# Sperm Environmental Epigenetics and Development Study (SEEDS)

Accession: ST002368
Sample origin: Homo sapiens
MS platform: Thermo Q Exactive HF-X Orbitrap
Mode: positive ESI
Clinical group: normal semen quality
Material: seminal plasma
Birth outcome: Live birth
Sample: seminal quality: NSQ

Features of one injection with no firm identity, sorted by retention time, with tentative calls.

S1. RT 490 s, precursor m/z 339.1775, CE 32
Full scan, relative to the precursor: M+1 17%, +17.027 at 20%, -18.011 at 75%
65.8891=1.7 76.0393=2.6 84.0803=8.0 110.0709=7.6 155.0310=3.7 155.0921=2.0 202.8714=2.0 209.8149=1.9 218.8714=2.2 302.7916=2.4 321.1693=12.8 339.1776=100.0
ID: Low-mass fragments fit 110.0709 C5H8N3+, 84.0803 C5H10N+, 76.0393 C2H6NO2+. Possible markers: 110.0709 (histidine immonium), 84.0803 (lysine or pipecolate immonium). No formula scored well. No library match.

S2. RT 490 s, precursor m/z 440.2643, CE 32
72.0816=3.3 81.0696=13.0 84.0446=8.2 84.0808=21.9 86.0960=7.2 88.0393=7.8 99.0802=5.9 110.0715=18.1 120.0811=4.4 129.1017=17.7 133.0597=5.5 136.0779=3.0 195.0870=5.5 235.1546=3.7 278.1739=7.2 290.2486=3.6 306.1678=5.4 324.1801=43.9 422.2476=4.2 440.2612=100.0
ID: Low-mass fragments fit 120.0811 C8H10N+, 110.0715 C5H8N3+, 99.0802 C6H11O+, 88.0393 C3H6NO2+, 86.0960 C5H12N+, 84.0808 C5H10N+, 84.0446 C4H6NO+, 81.0696 C6H9+. Possible markers: 110.0715 (histidine immonium), 86.0960 (leucine or isoleucine immonium), 84.0808 (lysine or pipecolate immonium). No formula scored well. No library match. The spectrum may be mixed.

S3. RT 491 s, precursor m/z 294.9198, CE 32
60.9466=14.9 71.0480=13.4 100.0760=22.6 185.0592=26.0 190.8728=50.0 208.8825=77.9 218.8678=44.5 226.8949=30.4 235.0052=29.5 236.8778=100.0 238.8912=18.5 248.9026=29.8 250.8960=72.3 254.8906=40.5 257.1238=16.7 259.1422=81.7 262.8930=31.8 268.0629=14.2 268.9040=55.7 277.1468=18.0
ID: Likely inorganic or metal-containing ion. Confidence 0.80.
